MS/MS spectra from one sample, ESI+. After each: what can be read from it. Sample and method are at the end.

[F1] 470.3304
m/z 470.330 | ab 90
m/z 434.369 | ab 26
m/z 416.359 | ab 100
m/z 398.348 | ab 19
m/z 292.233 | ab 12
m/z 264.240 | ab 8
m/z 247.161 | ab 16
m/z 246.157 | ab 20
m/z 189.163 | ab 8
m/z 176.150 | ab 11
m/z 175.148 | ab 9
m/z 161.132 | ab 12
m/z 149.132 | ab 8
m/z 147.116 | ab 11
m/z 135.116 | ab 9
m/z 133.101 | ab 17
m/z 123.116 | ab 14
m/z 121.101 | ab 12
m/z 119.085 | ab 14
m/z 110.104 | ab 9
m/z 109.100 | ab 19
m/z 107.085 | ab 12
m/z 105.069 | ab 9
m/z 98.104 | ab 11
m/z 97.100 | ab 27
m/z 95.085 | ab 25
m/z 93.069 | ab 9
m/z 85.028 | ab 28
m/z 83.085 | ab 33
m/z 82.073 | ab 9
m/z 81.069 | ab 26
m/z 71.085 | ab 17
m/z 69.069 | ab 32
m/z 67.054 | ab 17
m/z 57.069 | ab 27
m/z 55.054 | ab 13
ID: By mass alone: 161.132 C12H17+, 147.116 C11H15+, 135.116 C10H15+, 133.101 C10H13+, 123.116 C9H15+, 121.101 C9H13+, 119.085 C9H11+, 109.100 C8H13+, 107.085 C8H11+, 105.069 C8H9+, 97.100 C7H13+, 95.085 C7H11+, 93.069 C7H9+, 85.028 C4H5O2+, 83.085 C6H11+, 81.069 C6H9+, 71.085 C5H11+, 69.069 C5H9+, 67.054 C5H7+, 57.069 C4H9+, 55.054 C4H7+. No formula scored well. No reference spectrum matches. tR 838 s.

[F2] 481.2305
m/z 481.230 | ab 100 | ion C23H39NaO7P+ (precursor)
m/z 463.346 | ab 3
m/z 463.218 | ab 15 | ion C23H37NaO6P+ (H2O lost)
m/z 401.264 | ab 17 | ion C23H38NaO4+ (HPO3 lost)
m/z 383.254 | ab 15 | ion C23H36NaO3+ (H3PO4 lost)
m/z 361.272 | ab 16
m/z 203.177 | ab 3
m/z 195.001 | ab 35 | ion C3H9NaO6P+
m/z 187.147 | ab 3 | ion C14H19+
m/z 176.991 | ab 9 | ion C3H7NaO5P+
m/z 171.115 | ab 2 | ion C13H15+
m/z 147.116 | ab 3 | ion C11H15+
m/z 135.116 | ab 3 | ion C10H15+
m/z 133.100 | ab 7 | ion C10H13+
m/z 131.084 | ab 4 | ion C10H11+
m/z 129.053 | ab 5 | ion C6H9O3+
m/z 123.116 | ab 3 | ion C9H15+
m/z 121.100 | ab 5 | ion C9H13+
m/z 120.965 | ab 32
m/z 119.084 | ab 7 | ion C9H11+
m/z 117.069 | ab 3 | ion C9H9+
m/z 109.100 | ab 5 | ion C8H13+
m/z 107.084 | ab 6 | ion C8H11+
m/z 105.069 | ab 8 | ion C8H9+
m/z 104.106 | ab 3
m/z 97.100 | ab 3 | ion C7H13+
m/z 95.084 | ab 14 | ion C7H11+
m/z 93.069 | ab 9 | ion C7H9+
m/z 91.053 | ab 9 | ion C7H7+
m/z 83.085 | ab 4 | ion C6H11+
m/z 81.069 | ab 12 | ion C6H9+
m/z 79.053 | ab 8 | ion C6H7+
m/z 69.069 | ab 8 | ion C5H9+
m/z 67.054 | ab 13 | ion C5H7+
m/z 57.069 | ab 7 | ion C4H9+
m/z 55.054 | ab 4 | ion C4H7+
ID: Probably LPA 20:4, C23H39O7P, as [M+Na]+. tR 836 s.

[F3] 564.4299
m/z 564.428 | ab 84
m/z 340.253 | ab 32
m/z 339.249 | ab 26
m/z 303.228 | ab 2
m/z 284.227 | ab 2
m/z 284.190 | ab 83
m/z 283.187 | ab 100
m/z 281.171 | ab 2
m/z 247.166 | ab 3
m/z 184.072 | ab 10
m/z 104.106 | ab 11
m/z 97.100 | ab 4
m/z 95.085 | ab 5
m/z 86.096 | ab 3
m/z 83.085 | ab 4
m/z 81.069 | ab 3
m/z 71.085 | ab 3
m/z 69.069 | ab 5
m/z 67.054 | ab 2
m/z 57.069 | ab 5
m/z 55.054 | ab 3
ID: By mass alone: 104.106 C5H14NO+, 69.069 C5H9+. No formula scored well. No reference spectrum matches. tR 839 s.

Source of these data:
Organism: Homo sapiens
Instrument: Orbitrap Fusion Lumos
Run details: extract: cold ethanol protein precipitation; method: C18 HSS T3, positive mode; material: plasma (NIST RM 8231 suite); group: suite 1 material C
Project: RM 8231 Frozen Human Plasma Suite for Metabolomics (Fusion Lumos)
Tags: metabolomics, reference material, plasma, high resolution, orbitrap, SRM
